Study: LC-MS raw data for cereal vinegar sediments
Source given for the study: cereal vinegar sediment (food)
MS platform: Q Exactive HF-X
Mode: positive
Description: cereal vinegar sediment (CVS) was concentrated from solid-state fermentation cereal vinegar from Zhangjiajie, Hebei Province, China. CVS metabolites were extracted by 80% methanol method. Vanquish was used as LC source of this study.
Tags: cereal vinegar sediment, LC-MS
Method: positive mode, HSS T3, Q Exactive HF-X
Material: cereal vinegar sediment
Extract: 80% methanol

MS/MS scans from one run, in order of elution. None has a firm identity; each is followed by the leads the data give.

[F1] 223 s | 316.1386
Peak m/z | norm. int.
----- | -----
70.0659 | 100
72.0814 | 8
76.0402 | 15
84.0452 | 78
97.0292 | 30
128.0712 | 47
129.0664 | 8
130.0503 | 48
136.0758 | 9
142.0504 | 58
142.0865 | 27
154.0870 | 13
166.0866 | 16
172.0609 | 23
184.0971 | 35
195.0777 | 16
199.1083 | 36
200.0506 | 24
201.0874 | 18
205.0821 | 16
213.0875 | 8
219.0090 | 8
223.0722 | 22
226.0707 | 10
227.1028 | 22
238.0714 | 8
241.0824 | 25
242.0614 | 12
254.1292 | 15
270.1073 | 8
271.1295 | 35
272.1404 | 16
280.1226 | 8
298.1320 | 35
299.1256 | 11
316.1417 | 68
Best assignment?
Losses from the precursor: C5H8O4 to 184.0971, C6H10O5 to 154.0870. Best ion formula, uncertain: C14H22NO7+. Another ion of the same compound would help confirm this.

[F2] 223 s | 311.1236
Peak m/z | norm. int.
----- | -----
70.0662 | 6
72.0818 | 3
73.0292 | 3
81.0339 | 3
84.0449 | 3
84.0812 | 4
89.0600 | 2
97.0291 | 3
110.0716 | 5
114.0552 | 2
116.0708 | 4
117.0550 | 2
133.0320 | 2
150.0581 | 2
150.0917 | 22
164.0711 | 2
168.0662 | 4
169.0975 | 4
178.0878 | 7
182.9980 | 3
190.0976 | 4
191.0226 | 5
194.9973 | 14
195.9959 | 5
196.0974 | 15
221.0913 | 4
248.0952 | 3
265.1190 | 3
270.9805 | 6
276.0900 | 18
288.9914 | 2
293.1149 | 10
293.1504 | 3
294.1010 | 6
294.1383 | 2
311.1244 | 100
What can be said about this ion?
Losses from the precursor: H2O to 293.1149, CH2O2 to 265.1190. Likely formula C14H18N2O6 ([M+H]+, ion C14H19N2O6+).

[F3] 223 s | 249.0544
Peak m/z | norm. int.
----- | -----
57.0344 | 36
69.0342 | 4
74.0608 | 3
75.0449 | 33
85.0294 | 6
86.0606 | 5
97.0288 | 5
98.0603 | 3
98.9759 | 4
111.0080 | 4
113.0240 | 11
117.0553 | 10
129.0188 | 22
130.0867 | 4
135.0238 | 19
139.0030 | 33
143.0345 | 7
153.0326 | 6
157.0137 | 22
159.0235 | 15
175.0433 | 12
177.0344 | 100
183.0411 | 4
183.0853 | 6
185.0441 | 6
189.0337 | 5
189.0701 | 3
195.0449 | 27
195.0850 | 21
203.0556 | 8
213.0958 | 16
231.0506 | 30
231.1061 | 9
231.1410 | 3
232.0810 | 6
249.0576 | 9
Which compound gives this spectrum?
Fragments with one fitting formula: 129.0188 C5H5O4+, 75.0449 C3H7O2+, 57.0344 C3H5O+. No confident formula. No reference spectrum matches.

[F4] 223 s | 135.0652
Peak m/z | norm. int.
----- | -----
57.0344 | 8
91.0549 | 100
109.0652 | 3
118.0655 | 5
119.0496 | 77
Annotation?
Best ion formula, uncertain: C5H11O4+. Another ion of the same compound would help confirm this. Some main peaks are unassigned, so the spectrum may be mixed.

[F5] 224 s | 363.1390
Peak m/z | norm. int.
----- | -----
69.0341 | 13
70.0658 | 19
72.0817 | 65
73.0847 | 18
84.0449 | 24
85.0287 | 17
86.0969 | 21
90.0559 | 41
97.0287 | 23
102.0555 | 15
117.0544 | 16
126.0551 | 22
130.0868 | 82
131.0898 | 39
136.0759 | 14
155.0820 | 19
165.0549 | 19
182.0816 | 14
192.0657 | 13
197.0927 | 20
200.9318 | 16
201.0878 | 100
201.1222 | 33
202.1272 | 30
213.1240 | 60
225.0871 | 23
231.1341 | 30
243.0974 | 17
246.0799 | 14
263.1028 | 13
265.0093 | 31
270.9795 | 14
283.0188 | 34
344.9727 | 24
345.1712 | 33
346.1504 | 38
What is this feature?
Losses from the precursor: C6H10O5 to 201.0878. Best ion formula, uncertain: C14H23N2O9+.

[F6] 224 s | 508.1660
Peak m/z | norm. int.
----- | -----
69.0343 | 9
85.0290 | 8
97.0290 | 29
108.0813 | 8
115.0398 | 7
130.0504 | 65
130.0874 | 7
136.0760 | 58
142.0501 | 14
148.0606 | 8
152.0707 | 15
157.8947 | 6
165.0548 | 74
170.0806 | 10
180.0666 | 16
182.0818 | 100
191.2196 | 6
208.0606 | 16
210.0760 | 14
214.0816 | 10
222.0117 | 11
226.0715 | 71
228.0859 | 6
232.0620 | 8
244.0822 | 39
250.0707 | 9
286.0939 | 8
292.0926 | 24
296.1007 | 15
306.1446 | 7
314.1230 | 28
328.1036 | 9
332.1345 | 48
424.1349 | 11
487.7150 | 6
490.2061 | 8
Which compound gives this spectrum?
Best ion formula, uncertain: C20H30NO14+.

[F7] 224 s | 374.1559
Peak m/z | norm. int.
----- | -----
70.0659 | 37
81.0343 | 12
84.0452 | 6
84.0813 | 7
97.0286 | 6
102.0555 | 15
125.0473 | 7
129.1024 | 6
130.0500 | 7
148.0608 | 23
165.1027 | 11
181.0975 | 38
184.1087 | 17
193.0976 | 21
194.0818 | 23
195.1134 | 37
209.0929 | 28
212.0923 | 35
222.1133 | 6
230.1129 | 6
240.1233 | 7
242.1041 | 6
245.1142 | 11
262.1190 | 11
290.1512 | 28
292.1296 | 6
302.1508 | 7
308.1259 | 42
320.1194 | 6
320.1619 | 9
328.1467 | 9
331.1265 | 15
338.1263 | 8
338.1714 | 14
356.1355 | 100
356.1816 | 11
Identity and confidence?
Losses from the precursor: C5H7NO3 to 245.1142. Fragments with one fitting formula: 102.0555 C4H8NO2+, 81.0343 C5H5O+, 70.0659 C4H8N+. No confident formula. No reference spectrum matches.

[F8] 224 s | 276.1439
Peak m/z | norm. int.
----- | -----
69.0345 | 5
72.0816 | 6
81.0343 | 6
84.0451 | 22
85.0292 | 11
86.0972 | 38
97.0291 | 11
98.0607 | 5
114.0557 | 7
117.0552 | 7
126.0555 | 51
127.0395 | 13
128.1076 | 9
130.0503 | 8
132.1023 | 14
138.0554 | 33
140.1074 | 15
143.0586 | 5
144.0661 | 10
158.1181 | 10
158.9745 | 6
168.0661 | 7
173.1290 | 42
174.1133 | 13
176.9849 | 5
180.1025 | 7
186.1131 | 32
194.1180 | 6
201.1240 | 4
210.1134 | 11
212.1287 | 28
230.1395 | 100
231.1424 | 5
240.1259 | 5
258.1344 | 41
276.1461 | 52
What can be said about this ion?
Losses from the precursor: H2O to 258.1344, CH2O2 to 230.1395, CH2O2 + H2O to 212.1287. Tentatively CC(C)CC(NC(C=O)C(O)C(O)C(O)CO)C(=O)O or a related isomer (C12H23NO7, [M+H-H2O]+). Likely class: Carboxylic acids and derivatives.
Structure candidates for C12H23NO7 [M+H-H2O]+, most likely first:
  CC(C)CC(NC(C=O)C(O)C(O)C(O)CO)C(=O)O (22%)
  something else (78%)

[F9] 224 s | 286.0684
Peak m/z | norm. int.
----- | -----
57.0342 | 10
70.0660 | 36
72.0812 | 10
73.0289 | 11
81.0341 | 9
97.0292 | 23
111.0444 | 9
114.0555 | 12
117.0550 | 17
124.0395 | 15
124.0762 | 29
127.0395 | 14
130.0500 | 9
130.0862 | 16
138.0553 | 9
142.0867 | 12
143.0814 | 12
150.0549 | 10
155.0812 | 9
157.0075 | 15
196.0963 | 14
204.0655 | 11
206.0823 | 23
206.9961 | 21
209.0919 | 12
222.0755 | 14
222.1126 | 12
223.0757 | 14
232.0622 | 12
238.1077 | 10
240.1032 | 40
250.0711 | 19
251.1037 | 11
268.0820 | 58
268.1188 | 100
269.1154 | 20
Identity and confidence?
Fragments with one fitting formula: 124.0762 C7H10NO+, 97.0292 C5H5O2+, 70.0660 C4H8N+. No confident formula. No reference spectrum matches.

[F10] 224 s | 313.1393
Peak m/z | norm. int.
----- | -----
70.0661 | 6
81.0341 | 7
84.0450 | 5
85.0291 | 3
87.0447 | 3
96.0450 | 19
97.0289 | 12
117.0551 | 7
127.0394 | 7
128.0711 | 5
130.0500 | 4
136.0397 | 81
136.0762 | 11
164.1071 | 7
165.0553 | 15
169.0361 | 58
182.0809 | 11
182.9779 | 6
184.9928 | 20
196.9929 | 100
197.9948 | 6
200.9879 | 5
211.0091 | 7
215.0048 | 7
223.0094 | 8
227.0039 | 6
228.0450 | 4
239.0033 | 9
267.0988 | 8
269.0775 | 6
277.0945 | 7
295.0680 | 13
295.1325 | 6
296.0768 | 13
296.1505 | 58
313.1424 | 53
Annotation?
Best ion formula, uncertain: C14H21N2O6+. Another ion of the same compound would help confirm this.

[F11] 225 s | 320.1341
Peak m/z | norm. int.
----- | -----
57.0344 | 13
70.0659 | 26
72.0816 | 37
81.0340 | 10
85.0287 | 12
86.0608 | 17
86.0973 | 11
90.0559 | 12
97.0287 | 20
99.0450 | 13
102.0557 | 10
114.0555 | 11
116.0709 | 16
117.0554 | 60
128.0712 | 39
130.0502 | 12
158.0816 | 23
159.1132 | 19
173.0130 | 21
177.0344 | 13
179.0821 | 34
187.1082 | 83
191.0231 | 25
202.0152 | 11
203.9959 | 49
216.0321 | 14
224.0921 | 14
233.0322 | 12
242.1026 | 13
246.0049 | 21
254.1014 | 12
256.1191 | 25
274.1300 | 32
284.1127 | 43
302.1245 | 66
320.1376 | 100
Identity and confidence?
Losses from the precursor: H2O to 302.1245, CH2O2 to 274.1300, CH2O2 + H2O to 256.1191, C8H13NO5 to 117.0554. Fragments with one fitting formula: 128.0712 C6H10NO2+, 117.0554 C5H9O3+, 72.0816 C4H10N+. No confident formula. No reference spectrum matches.

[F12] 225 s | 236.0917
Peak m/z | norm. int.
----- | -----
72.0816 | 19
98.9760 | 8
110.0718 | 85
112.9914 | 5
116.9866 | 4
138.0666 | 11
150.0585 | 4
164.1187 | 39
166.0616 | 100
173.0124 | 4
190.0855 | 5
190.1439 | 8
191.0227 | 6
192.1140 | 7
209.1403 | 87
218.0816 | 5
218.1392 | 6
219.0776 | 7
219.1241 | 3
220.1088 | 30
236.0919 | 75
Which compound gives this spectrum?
Ion formula C12H14NO4+; adduct and structure open. Another ion of the same compound would help confirm this.

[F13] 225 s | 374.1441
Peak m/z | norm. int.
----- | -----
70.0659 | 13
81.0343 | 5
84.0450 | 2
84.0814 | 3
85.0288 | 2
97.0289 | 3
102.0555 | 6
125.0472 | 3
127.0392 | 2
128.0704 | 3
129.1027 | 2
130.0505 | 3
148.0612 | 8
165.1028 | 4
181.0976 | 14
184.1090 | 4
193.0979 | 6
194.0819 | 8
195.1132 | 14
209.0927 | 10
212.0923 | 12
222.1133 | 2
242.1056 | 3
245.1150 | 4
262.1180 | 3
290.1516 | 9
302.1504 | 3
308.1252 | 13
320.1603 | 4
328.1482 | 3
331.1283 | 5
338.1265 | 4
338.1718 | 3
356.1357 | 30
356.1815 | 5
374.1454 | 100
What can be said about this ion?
Losses from the precursor: H2O to 356.1357, C6H10O5 to 212.0923, C6H12O6 to 194.0819. Best ion formula, uncertain: C16H24NO9+.

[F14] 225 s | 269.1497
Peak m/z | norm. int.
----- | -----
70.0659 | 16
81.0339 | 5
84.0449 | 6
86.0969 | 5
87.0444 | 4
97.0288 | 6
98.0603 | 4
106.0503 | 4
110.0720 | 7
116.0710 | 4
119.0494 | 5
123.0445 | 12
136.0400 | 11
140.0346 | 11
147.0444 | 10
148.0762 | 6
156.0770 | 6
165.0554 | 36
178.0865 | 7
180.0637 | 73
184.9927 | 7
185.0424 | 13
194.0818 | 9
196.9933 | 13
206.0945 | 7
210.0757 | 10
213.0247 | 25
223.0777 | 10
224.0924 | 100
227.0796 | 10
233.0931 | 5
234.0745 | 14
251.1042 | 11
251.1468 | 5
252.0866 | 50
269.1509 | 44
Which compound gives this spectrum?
Losses from the precursor: C2H7N to 224.0924. Best ion formula, uncertain: C13H21N2O4+.

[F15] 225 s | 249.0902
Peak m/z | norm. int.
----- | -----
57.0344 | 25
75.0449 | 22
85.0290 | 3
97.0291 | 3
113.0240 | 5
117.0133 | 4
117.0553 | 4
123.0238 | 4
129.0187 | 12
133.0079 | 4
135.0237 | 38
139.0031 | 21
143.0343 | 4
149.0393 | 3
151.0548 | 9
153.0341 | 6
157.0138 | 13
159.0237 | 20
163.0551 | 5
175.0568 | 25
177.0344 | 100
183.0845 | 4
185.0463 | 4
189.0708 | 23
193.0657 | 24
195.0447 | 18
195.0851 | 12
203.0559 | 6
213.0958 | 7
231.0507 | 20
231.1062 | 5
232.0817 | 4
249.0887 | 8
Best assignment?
Losses from the precursor: C2H4O2 to 189.0708. Fragments with one fitting formula: 129.0187 C5H5O4+, 75.0449 C3H7O2+, 57.0344 C3H5O+. Formula candidates: C17H13O2+ 0.47. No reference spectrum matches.

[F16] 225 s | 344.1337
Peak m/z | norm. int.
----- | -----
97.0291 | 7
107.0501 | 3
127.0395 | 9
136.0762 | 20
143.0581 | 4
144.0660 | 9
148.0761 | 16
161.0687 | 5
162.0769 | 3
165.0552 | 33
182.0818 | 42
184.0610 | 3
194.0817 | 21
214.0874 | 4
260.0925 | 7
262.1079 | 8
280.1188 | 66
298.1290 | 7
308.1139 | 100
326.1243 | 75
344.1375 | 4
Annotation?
Losses from the precursor: H2O to 326.1243, 2 H2O to 308.1139, CH2O2 + H2O to 280.1188, C6H10O5 to 182.0818. [M+H]+ of C15H21NO8; probably N-Fructosyl tyrosine, O=C(O)C(Cc1ccc(O)cc1)NCC1(O)OC(CO)C(O)C1O or a near isomer. Likely class: Carboxylic acids and derivatives.
Structure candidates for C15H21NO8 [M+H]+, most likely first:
  N-(1-deoxy-fructopyranos-1-yl)-tyrosine betaine, O=C(O)C(Cc1ccc(O)cc1)NCC1(O)OCC(O)C(O)C1O (18%)
  N-Fructosyl tyrosine, O=C(O)C(Cc1ccc(O)cc1)NCC1(O)OC(CO)C(O)C1O (17%)
  O=C(O)C(Cc1ccc(O)cc1)NCC(=O)C(O)C(O)C(O)CO (3%)
  something else (62%)
